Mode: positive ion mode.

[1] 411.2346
411.2355 = 100 "C20H36NaO7+ (precursor)"
211.0944 = 24 "C9H16NaO4+"
201.1487 = 15 "C11H21O3+"
127.1119 = 5 "C8H15O+"
57.0705 = 5 "C4H9+"
112.0395 = 5
267.1203 = 5 "C12H20NaO5+"
109.1014 = 4 "C8H13+"
95.0857 = 3 "C7H11+"
81.0702 = 3 "C6H9+"
99.0442 = 3 "C5H7O2+"
93.0701 = 3 "C7H9+"
223.1324 = 3 "C13H19O3+"
107.0857 = 3 "C8H11+"
125.0962 = 2
67.0547 = 2 "C5H7+"
119.0856 = 2 "C9H11+"
123.0808 = 2
205.1228 = 2 "C13H17O2+"
145.1224 = 2 "C8H17O2+"
83.0858 = 2 "C6H11+"
133.0650 = 2 "C9H9O+"
Assignment: Ion formula probably C20H36NaO7+. Retention time: 5.0 min.

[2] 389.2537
371.2433 = 100 "C20H35O6+ (H2O lost)"
125.0963 = 95
227.1281 = 95 "C12H19O4+"
201.1485 = 89 "C11H21O3+"
189.1122 = 83 "C9H17O4+"
57.0704 = 82 "C4H9+"
97.1013 = 78 "C7H13+"
127.1118 = 54 "C8H15O+"
93.0700 = 40 "C7H9+"
245.1382 = 40 "C12H21O5+"
107.0857 = 35 "C8H11+"
109.1013 = 34 "C8H13+"
81.0701 = 31 "C6H9+"
59.0497 = 30 "C3H7O+"
83.0857 = 29 "C6H11+"
95.0856 = 25 "C7H11+"
67.0547 = 25 "C5H7+"
55.0548 = 19 "C4H7+"
171.1019 = 16 "C9H15O3+"
121.1013 = 14
135.0807 = 14 "C9H11O+"
69.0703 = 13 "C5H9+"
Assignment: Ion formula probably C20H37O7+. Retention time: 5.0 min.

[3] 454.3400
199.1695 = 100 "C12H23O2+"
89.0599 = 18 "C4H9O2+"
71.0860 = 16 "C5H11+"
95.0857 = 15 "C7H11+"
85.1013 = 14 "C6H13+"
109.1013 = 12 "C8H13+"
81.0701 = 12 "C6H9+"
57.0705 = 11 "C4H9+"
107.0856 = 11 "C8H11+"
121.1013 = 9
454.3410 = 9 "C22H48NO8+ (precursor)"
93.0701 = 9 "C7H9+"
83.0858 = 8 "C6H11+"
133.1013 = 8
119.0858 = 7 "C9H11+"
125.0963 = 7
69.0703 = 7 "C5H9+"
97.1013 = 7 "C7H13+"
135.1169 = 6 "C10H15+"
67.0548 = 5 "C5H7+"
147.1171 = 5 "C11H15+"
123.1170 = 5 "C9H15+"
Assignment: Likely formula C22H44O8 ([M+NH4]+, ion C22H48NO8+). A better scan would help confirm this. Retention time: 5.1 min.
Chance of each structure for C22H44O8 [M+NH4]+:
  0.43 CCCCCCCCCC(=O)OCCOCCOCCOCCOCCOCCO
  0.57 other

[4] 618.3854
227.1281 = 100 "C12H19O4+"
125.0962 = 54
189.1123 = 46 "C9H17O4+"
413.2538 = 41 "C22H37O7+"
97.1013 = 32 "C7H13+"
397.2226 = 27 "C21H33O7+"
123.1169 = 22 "C9H15+"
415.2330 = 19 "C21H35O8+"
583.3475 = 17 "C31H51O10+ (H2O + NH3 lost)"
81.0701 = 16 "C6H9+"
83.0858 = 16 "C6H11+"
133.1013 = 15
107.0857 = 15 "C8H11+"
187.1331 = 13 "C10H19O3+"
245.1382 = 12 "C12H21O5+"
67.0546 = 11 "C5H7+"
109.1013 = 10 "C8H13+"
95.0857 = 10 "C7H11+"
93.0700 = 10 "C7H9+"
153.0913 = 10 "C9H13O2+"
171.1017 = 9 "C9H15O3+"
135.0804 = 8 "C9H11O+"
Assignment: Ion formula probably C31H56NO11+. Retention time: 5.1 min.

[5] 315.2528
187.1120 = 100
141.1275 = 84 "C9H17O+"
57.0704 = 81 "C4H9+"
71.0859 = 70 "C5H11+"
81.0701 = 57 "C6H9+"
279.2318 = 53 "C18H31O2+ (2 H2O lost)"
95.0856 = 44 "C7H11+"
121.1013 = 43
83.0858 = 37 "C6H11+"
109.1013 = 36 "C8H13+"
67.0547 = 32 "C5H7+"
123.1169 = 29 "C9H15+"
93.0700 = 22 "C7H9+"
69.0703 = 21 "C5H9+"
135.1169 = 19 "C10H15+"
159.1018 = 19 "C8H15O3+"
261.2214 = 16 "C18H29O+ (3 H2O lost)"
127.1117 = 15 "C8H15O+"
107.0857 = 15 "C8H11+"
183.1381 = 15 "C11H19O2+"
97.1013 = 14 "C7H13+"
111.0806 = 14 "C7H11O+"
Assignment: Likely formula C18H34O4 ([M+H]+, ion C18H35O4+). Retention time: 5.1 min.

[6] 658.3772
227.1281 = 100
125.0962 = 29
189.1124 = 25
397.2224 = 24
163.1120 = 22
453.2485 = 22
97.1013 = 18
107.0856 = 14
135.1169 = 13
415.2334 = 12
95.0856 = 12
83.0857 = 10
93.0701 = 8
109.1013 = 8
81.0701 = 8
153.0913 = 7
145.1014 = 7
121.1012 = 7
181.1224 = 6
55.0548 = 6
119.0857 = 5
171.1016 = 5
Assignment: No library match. Candidate ion formulas, none certain: C33H56NO12+ (score 0.15, explains 100%). Small ions: 163.1120 C11H15O+, 145.1014 C11H13+, 135.1169 C10H15+, 119.0857 C9H11+, 109.1013 C8H13+, 107.0856 C8H11+, 97.1013 C7H13+, 95.0856 C7H11+, 93.0701 C7H9+, 83.0857 C6H11+, 81.0701 C6H9+, 55.0548 C4H7+. Retention time: 5.0 min.

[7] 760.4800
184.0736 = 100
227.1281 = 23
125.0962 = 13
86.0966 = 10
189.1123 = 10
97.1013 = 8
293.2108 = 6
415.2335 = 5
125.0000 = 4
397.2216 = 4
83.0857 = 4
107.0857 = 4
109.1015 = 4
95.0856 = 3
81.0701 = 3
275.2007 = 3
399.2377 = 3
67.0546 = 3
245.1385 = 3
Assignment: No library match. No formula scored well. Small ions: 97.1013 C7H13+, 86.0966 C5H12N+. Retention time: 5.1 min.

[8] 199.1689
199.1694 = 100 "C12H23O2+ (precursor)"
74.0968 = 16
71.0860 = 11 "C5H11+"
69.0703 = 11 "C5H9+"
57.0705 = 10 "C4H9+"
95.0857 = 10 "C7H11+"
157.1014 = 9
143.0858 = 9
81.0701 = 9 "C6H9+"
85.1014 = 8 "C6H13+"
83.0858 = 7 "C6H11+"
88.0759 = 6
100.0760 = 5
97.1013 = 5 "C7H13+"
55.0549 = 5 "C4H7+"
107.0859 = 4 "C8H11+ (C4H12O2 lost)"
102.0917 = 4
93.0702 = 3 "C7H9+"
140.0469 = 3
67.0546 = 3 "C5H7+"
95.0494 = 3 "C6H7O+"
111.0805 = 3 "C7H11O+ (C5H12O lost)"
Assignment: Likely formula C12H22O2 ([M+H]+, ion C12H23O2+). Retention time: 5.1 min.

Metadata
Organism: Homo sapiens
Instrument: Q Exactive
Study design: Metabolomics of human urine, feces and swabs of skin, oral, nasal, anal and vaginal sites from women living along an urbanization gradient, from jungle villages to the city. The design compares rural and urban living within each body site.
Run details: material: nasal cavity; clinical group: healthy; extract: ethanol-water (9:1); method: C18 positive ESI, Q Exactive
Title: Amerindians UrbanizationGradient
Tags: feces, urine, skin, urban
Repository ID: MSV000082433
